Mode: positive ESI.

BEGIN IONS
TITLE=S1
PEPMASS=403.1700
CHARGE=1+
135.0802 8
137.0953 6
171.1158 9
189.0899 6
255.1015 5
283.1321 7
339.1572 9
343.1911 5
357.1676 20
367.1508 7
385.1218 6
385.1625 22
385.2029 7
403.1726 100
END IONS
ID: Ion formula probably C20H28NaO7+. Retention 6.7 min.

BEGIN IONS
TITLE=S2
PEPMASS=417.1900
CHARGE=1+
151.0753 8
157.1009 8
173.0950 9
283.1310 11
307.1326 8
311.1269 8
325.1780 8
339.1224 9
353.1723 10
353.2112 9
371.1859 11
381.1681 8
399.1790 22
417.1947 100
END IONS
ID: Neutral losses: H2O to 399.1790, 2 H2O to 381.1681, CH2O2 to 371.1859. Formula candidates: C24H25N4O3+ 0.76. If right, neutral C24H24N4O3, [M+H]+. If C24H25N4O3+: peaks explained: 399.1790 C24H23N4O2+, 381.1681 C24H21N4O+, 371.1859 C23H23N4O+, 339.1224 C21H15N4O+, 311.1269 C20H15N4+, 307.1326 C20H19O3+, 283.1310 C18H19O3+, 173.0950 C12H13O+, 157.1009 C12H13+, 151.0753 C9H11O2+. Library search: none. Retention 6.8 min.

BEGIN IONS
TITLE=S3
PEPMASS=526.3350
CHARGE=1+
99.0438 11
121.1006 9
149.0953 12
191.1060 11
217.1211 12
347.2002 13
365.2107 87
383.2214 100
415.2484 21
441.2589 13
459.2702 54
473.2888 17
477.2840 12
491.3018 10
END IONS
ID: Ion formula probably C28H48NO8+. Much of the strong signal is not assigned to this ion. Retention 7.2 min.

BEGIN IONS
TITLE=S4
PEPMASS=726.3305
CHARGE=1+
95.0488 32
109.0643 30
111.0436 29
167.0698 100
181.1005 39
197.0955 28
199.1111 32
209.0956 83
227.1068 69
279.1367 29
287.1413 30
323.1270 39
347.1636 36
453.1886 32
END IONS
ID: By mass alone: 167.0698 C9H11O3+, 111.0436 C6H7O2+, 109.0643 C7H9O+, 95.0488 C6H7O+. No confident formula. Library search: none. Retention 7.3 min.

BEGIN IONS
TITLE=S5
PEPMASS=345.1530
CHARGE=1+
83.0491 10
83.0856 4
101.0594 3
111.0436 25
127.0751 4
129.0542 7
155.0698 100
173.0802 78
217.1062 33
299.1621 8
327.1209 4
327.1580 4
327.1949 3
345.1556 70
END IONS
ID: Possibly a dimer of the ion at 173.0802. Formula candidates: C16H25O8+ 0.82. If right, neutral C16H24O8, [M+H]+. If C16H25O8+: assigned ions: 217.1062 C10H17O5+, 173.0802 C8H13O4+, 155.0698 C8H11O3+, 129.0542 C6H9O3+, 111.0436 C6H7O2+, 83.0491 C5H7O+. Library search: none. Retention 7.5 min.

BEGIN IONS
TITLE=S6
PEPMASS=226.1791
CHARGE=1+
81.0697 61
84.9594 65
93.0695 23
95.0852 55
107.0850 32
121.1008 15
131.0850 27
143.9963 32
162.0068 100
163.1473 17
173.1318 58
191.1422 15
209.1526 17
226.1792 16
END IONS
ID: Ion formula probably C13H24NO2+. Confidence 0.80. Retention 7.7 min.
Peaks: 226.1792: C13H24NO2+ precursor | 209.1526: C13H21O2+ (loss of NH3) | 191.1422: C13H19O+ (loss of H2O + NH3) | 173.1318: C13H17+ (loss of 2 H2O + NH3) | 163.1473: C12H19+ (loss of CH5NO2) | 131.0850: C10H11+ (loss of C3H13NO2) | 121.1008: C9H13+ | 107.0850: C8H11+ | 95.0852: C7H11+ | 93.0695: C7H9+ | 81.0697: C6H9+

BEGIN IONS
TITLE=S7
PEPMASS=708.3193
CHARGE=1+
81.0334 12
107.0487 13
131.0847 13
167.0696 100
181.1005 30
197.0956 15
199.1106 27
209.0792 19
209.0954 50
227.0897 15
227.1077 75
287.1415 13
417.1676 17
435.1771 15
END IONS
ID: Ion formula probably C35H50NO14+. Confidence 0.60. Retention 7.9 min.
Peaks: 287.1415: C21H19O+ | 227.0897: C11H15O5+ | 209.0954: C15H13O+ | 209.0792: C11H13O4+ | 199.1106: C14H15O+ | 197.0956: C14H13O+ | 181.1005: C14H13+ | 167.0696: C9H11O3+ | 131.0847: C10H11+ | 107.0487: C7H7O+ | 81.0334: C5H5O+

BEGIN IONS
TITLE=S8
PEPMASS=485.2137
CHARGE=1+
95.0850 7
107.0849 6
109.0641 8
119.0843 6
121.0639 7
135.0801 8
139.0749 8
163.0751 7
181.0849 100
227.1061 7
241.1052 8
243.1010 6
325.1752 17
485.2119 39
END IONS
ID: Ion formula probably C27H33O8+. Confidence 0.60. Retention 8.0 min.
Peaks: 485.2119: C27H33O8+ precursor | 243.1010: C15H15O3+ | 241.1052: C12H17O5+ | 227.1061: C15H15O2+ | 181.0849: C10H13O3+ | 163.0751: C10H11O2+ | 139.0749: C8H11O2+ | 135.0801: C9H11O+ | 121.0639: C8H9O+ | 119.0843: C9H11+ | 109.0641: C7H9O+ | 107.0849: C8H11+ | 95.0850: C7H11+

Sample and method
Source given for the study: environmental samples
MS platform: Q Exactive
Extract: solid phase extraction (PPL), methanol
Material: soil dissolved organic matter
Setting: Amazon rain-forest soil
Method: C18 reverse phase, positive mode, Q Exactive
Study: Soil DOM
